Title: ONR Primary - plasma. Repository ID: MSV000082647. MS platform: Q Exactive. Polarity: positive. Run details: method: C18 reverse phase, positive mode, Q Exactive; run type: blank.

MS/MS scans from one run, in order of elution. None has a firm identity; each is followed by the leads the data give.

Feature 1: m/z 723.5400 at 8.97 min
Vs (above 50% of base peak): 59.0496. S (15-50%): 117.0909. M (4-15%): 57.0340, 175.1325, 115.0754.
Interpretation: Candidate ion formulas, none certain: C42H75O9+, score 0.73. Top candidate: [M+H]+ of C42H74O9. If C42H75O9+: peaks explained: 175.1325 C9H19O3+, 117.0909 C6H13O2+, 59.0496 C3H7O+, 57.0340 C3H5O+. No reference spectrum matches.

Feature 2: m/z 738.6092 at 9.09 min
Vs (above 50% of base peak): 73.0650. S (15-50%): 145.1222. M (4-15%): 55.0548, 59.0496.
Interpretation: Candidate ion formulas, none certain: C40H84NO10+, score 0.56. If C40H84NO10+: peaks explained: 145.1222 C8H17O2+, 73.0650 C4H9O+, 59.0496 C3H7O+, 55.0548 C4H7+. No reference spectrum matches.

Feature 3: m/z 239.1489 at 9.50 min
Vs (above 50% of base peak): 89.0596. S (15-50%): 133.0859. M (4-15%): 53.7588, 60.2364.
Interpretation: [M+H]+ of C10H22O6, probably pentaethylene glycol, OCCOCCOCCOCCOCCO. A better scan would help confirm this.
Chance of each structure for C10H22O6 [M+H]+: pentaethylene glycol, OCCOCCOCCOCCOCCO, p=0.71; not listed, p=0.29

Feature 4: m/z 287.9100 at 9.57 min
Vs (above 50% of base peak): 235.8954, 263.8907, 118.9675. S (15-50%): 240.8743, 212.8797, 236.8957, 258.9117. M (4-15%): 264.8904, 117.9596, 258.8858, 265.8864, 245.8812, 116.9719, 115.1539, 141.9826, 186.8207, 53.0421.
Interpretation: Reads as inorganic or metal-containing ion.

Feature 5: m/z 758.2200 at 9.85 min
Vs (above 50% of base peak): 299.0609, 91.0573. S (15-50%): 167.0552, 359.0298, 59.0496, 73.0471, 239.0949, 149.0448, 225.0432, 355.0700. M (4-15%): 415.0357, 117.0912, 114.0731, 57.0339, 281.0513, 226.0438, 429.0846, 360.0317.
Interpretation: Reads as siloxane background ion.

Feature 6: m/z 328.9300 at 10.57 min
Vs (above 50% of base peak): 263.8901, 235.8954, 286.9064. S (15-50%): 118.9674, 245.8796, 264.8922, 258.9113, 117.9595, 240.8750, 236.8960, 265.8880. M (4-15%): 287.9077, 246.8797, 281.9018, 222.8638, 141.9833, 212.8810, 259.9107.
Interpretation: Reads as inorganic or metal-containing ion.

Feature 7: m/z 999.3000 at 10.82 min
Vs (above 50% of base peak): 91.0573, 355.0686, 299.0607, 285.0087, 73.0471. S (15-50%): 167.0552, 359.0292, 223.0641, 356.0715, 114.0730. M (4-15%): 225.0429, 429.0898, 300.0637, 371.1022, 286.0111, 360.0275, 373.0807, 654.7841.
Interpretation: Reads as siloxane background ion.

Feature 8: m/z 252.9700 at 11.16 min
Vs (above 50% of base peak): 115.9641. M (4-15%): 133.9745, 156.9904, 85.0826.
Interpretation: Reads as inorganic or metal-containing ion.

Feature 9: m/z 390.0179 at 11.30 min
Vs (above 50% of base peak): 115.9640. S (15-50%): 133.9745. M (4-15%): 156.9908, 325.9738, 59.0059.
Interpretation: Reads as inorganic or metal-containing ion.

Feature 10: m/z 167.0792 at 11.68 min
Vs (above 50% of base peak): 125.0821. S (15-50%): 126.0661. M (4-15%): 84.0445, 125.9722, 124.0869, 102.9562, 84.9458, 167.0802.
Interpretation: By mass alone: 126.0661 C5H8N3O+, 125.0821 C5H9N4+, 84.0445 C4H6NO+. Formula: undetermined. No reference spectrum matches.

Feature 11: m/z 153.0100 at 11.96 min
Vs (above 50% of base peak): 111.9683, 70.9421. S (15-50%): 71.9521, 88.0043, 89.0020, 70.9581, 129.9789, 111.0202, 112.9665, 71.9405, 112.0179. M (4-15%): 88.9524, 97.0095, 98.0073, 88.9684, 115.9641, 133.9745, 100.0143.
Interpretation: Reads as inorganic or metal-containing ion.

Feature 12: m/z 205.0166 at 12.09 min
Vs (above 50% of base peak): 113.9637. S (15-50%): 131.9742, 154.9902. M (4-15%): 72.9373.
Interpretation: Reads as inorganic or metal-containing ion.
